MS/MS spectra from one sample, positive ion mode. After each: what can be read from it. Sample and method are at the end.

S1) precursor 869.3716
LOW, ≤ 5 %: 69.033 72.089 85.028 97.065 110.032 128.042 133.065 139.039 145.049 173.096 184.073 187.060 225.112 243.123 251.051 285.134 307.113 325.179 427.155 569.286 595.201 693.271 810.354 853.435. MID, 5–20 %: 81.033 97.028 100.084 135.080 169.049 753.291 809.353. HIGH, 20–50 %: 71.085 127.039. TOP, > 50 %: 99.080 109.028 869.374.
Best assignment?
Tentatively CCC(C)CC(=O)OC1C(COC(C)=O)OC(OC2(COC(C)=O)OC(COC(C)=O)C(OC(C)=O)C2OC(C)=O)C(OC(=O)CC(C)CC)C1OC(=O)CC(C)CC or a related isomer (C40H62O19, [M+Na]+). Retention 8.2 min.
Annotated peaks: 869.374 C40H62NaO19+ precursor | 809.353 C38H58NaO17+ (loss of C2H4O2) | 753.291 C34H50NaO17+ | 325.179 C21H25O3+ | 285.134 C14H21O6+ | 243.123 C12H19O5+ | 187.060 C8H11O5+ | 169.049 C8H9O4+ | 139.039 C7H7O3+ | 135.080 C9H11O+ | 127.039 C6H7O3+ | 109.028 C6H5O2+ | 99.080 C6H11O+ | 97.028 C5H5O2+ | 81.033 C5H5O+ | 71.085 C5H11+

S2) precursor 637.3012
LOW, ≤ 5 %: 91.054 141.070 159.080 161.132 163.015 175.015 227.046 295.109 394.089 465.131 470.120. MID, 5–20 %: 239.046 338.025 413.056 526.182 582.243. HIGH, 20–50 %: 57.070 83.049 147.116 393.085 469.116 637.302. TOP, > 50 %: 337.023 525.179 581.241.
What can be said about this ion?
Tentatively CC(C)(C)c1ccc(OP2(=O)OCC3(CO2)COP(=O)(Oc2ccc(C(C)(C)C)cc2C(C)(C)C)OC3)c(C(C)(C)C)c1 (C33H50O8P2, [M+H]+). Class: Organic phosphoric acids and derivatives. Retention 8.3 min.
Annotated peaks: 637.302 C33H51O8P2+ precursor | 581.241 C29H43O8P2+ (loss of C4H8) | 525.179 C25H35O8P2+ | 469.116 C21H27O8P2+ | 393.085 C15H23O8P2+ | 337.023 C11H15O8P2+ | 239.046 C11H12O4P+ | 159.080 C11H11O+ | 147.116 C11H15+ | 141.070 C11H9+ | 83.049 C5H7O+ | 57.070 C4H9+
Ranked candidates for C33H50O8P2 [M+H]+: CC(C)(C)c1ccc(OP2(=O)OCC3(CO2)COP(=O)(Oc2ccc(C(C)(C)C)cc2C(C)(C)C)OC3)c(C(C)(C)C)c1 0.64 | other 0.36

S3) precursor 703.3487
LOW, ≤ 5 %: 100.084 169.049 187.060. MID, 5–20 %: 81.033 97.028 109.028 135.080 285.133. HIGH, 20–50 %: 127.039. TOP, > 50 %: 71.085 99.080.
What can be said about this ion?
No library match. Formula candidates: C32H56NaO15+ (92% of fragment height); C29H55N2O17+ (94% of fragment height). By mass alone: 135.080 C9H11O+, 127.039 C6H7O3+, 109.028 C6H5O2+, 99.080 C6H11O+, 97.028 C5H5O2+, 81.033 C5H5O+, 71.085 C5H11+. Retention 8.3 min.

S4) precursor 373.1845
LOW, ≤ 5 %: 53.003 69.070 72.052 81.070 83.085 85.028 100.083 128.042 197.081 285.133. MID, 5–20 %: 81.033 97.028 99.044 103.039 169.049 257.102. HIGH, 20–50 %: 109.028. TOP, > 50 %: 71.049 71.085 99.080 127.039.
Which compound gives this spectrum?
Tentative composition C18H29O8+. Retention 8.2 min.
Annotated peaks: 257.102 C12H17O6+ | 169.049 C8H9O4+ | 127.039 C6H7O3+ | 109.028 C6H5O2+ | 103.039 C4H7O3+ | 99.080 C6H11O+ | 99.044 C5H7O2+ | 97.028 C5H5O2+ | 81.033 C5H5O+ | 71.085 C5H11+ | 71.049 C4H7O+

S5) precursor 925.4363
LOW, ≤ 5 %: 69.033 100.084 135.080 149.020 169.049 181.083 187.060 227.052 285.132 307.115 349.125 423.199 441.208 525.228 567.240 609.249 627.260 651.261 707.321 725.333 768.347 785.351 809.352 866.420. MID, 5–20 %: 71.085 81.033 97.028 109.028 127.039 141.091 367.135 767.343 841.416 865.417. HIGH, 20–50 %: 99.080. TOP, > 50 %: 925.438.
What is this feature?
Tentative composition C44H70NaO19+. Retention 8.2 min.
Annotated peaks: 925.438 C44H70NaO19+ precursor | 865.417 C42H66NaO17+ (loss of C2H4O2) | 841.416 C40H66NaO17+ (loss of C4H4O2) | 809.352 C38H58NaO17+ | 767.343 C36H56NaO16+ | 725.333 C34H54NaO15+ | 707.321 C34H52NaO14+ | 651.261 C30H44NaO14+ | 627.260 C28H44NaO14+ | 609.249 C28H42NaO13+ | 567.240 C26H40NaO12+ | 525.228 C24H38NaO11+ | 441.208 C20H34NaO9+ | 423.199 C20H32NaO8+ | 367.135 C16H24NaO8+ | 349.125 C16H22NaO7+ | 307.115 C14H20NaO6+ | 285.132 C14H21O6+ | 227.052 C8H12NaO6+ | 187.060 C8H11O5+ | 181.083 C8H14NaO3+ | 169.049 C8H9O4+ | 149.020 C6H6NaO3+ | 141.091 C8H13O2+ | 135.080 C9H11O+ | 127.039 C6H7O3+ | 109.028 C6H5O2+ | 99.080 C6H11O+ | 97.028 C5H5O2+ | 81.033 C5H5O+ | 71.085 C5H11+ | 69.033 C4H5O+

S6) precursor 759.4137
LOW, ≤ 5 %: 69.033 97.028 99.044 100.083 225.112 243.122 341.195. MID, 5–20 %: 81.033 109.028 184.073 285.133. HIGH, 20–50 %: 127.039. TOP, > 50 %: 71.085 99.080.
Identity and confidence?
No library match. Formula candidates: C38H63O15+ (92% of fragment height). If right, neutral C38H62O15, [M+H]+. If C38H63O15+: peaks explained: 285.133 C14H21O6+, 243.122 C12H19O5+, 127.039 C6H7O3+, 109.028 C6H5O2+, 99.080 C6H11O+, 97.028 C5H5O2+, 81.033 C5H5O+, 71.085 C5H11+. Retention 8.3 min.

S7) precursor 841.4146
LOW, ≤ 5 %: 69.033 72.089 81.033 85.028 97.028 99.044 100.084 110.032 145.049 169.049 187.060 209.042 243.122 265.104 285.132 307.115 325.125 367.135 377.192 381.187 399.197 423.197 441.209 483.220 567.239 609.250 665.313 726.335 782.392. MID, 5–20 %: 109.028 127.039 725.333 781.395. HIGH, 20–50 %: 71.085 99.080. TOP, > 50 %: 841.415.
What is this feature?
Tentative composition C40H66NaO17+. Retention 8.2 min.
Annotated peaks: 841.415 C40H66NaO17+ precursor | 781.395 C38H62NaO15+ (loss of C2H4O2) | 725.333 C34H54NaO15+ | 665.313 C32H50NaO13+ | 609.250 C28H42NaO13+ | 567.239 C26H40NaO12+ | 441.209 C20H34NaO9+ | 423.197 C20H32NaO8+ | 381.187 C18H30NaO7+ | 367.135 C16H24NaO8+ | 307.115 C14H20NaO6+ | 243.122 C12H19O5+ | 187.060 C8H11O5+ | 169.049 C8H9O4+ | 145.049 C6H9O4+ | 127.039 C6H7O3+ | 109.028 C6H5O2+ | 99.080 C6H11O+ | 99.044 C5H7O2+ | 97.028 C5H5O2+ | 81.033 C5H5O+ | 71.085 C5H11+ | 69.033 C4H5O+

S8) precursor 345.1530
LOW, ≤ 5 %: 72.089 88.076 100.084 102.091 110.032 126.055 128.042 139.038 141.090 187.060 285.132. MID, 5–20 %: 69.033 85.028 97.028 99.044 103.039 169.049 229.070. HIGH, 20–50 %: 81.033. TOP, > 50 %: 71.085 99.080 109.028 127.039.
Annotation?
Tentative composition C16H25O8+. Retention 8.2 min.
Annotated peaks: 229.070 C10H13O6+ | 169.049 C8H9O4+ | 139.038 C7H7O3+ | 127.039 C6H7O3+ | 109.028 C6H5O2+ | 103.039 C4H7O3+ | 99.080 C6H11O+ | 99.044 C5H7O2+ | 97.028 C5H5O2+ | 85.028 C4H5O2+ | 81.033 C5H5O+ | 71.085 C5H11+ | 69.033 C4H5O+

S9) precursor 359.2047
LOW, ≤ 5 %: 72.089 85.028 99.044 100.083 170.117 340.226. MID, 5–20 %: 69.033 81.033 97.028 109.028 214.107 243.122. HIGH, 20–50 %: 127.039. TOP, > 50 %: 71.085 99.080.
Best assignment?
Tentative composition C18H31O7+. A better scan would help confirm this. Retention 8.3 min.
Annotated peaks: 243.122 C12H19O5+ | 127.039 C6H7O3+ | 109.028 C6H5O2+ | 99.080 C6H11O+ | 97.028 C5H5O2+ | 81.033 C5H5O+ | 71.085 C5H11+ | 69.033 C4H5O+

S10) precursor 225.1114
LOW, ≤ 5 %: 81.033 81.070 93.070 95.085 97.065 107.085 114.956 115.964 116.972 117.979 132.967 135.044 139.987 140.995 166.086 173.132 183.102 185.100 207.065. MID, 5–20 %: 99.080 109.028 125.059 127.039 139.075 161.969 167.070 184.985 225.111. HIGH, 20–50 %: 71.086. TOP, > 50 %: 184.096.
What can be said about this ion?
Ion formula C12H17O4+; adduct and structure open. A better scan would help confirm this. Much of the strong signal is not assigned to this ion. Retention 8.3 min.

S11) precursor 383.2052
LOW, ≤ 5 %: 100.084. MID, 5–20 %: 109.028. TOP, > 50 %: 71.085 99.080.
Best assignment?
Tentative composition C20H31O7+. Another ion of the same compound would help confirm this. Retention 8.2 min.
Annotated peaks: 109.028 C6H5O2+ | 99.080 C6H11O+ | 71.085 C5H11+

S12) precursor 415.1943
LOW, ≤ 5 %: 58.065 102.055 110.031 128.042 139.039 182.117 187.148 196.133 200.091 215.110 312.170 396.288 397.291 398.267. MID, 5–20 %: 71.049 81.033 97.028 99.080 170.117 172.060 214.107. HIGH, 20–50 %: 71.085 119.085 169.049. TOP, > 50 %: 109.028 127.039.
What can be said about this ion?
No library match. No formula scored well. By mass alone: 172.060 C7H10NO4+, 170.117 C9H16NO2+, 169.049 C8H9O4+, 127.039 C6H7O3+, 119.085 C9H11+, 109.028 C6H5O2+, 99.080 C6H11O+, 97.028 C5H5O2+, 81.033 C5H5O+, 71.085 C5H11+, 71.049 C4H7O+. Retention 8.2 min.

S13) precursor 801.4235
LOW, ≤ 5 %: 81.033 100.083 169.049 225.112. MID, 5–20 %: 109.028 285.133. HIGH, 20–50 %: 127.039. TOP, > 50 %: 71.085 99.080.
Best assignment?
Tentative composition C40H65O16+. Retention 8.3 min.
Annotated peaks: 285.133 C14H21O6+ | 127.039 C6H7O3+ | 109.028 C6H5O2+ | 99.080 C6H11O+ | 81.033 C5H5O+ | 71.085 C5H11+

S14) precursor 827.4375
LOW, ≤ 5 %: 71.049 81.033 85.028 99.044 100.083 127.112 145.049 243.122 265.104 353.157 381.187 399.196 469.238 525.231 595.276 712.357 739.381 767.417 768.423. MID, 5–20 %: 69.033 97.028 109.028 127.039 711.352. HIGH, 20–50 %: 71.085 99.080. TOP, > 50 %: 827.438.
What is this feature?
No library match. No formula scored well. Precursor loses C2H4O2 to 767.417. By mass alone: 145.049 C6H9O4+, 127.039 C6H7O3+, 109.028 C6H5O2+, 99.080 C6H11O+, 99.044 C5H7O2+, 97.028 C5H5O2+, 81.033 C5H5O+, 71.085 C5H11+, 69.033 C4H5O+. Retention 8.2 min.

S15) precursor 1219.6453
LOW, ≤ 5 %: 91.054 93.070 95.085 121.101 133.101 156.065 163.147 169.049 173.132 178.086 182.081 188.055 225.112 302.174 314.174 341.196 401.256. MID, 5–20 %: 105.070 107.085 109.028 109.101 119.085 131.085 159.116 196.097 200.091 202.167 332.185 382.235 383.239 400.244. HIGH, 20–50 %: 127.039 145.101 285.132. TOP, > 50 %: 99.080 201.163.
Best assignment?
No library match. No formula scored well. By mass alone: 159.116 C12H15+, 145.101 C11H13+, 131.085 C10H11+, 127.039 C6H7O3+, 119.085 C9H11+, 109.101 C8H13+, 109.028 C6H5O2+, 107.085 C8H11+, 105.070 C8H9+, 99.080 C6H11O+. Retention 8.3 min.

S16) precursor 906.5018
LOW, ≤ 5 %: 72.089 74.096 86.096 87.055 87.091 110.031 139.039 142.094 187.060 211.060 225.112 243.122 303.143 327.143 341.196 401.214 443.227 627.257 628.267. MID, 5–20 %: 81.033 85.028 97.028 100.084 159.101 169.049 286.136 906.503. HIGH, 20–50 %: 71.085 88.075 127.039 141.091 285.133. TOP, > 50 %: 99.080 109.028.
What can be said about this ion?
Tentative composition C44H76NO18+. Retention 8.3 min.
Annotated peaks: 906.503 C44H76NO18+ precursor | 327.143 C16H23O7+ | 285.133 C14H21O6+ | 243.122 C12H19O5+ | 225.112 C12H17O4+ | 187.060 C8H11O5+ | 169.049 C8H9O4+ | 159.101 C8H15O3+ | 141.091 C8H13O2+ | 127.039 C6H7O3+ | 109.028 C6H5O2+ | 99.080 C6H11O+ | 97.028 C5H5O2+ | 85.028 C4H5O2+ | 81.033 C5H5O+ | 71.085 C5H11+

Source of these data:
Species: Alternaria
Mass spectrometer: Q Exactive
Method: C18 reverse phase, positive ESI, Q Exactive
Time: 3 weeks
Material: fungal culture extract
Extract: ethyl acetate
Data set: Chemical and Genetic Fungal Diversity
Keywords: LCMS, ALTERNARIA
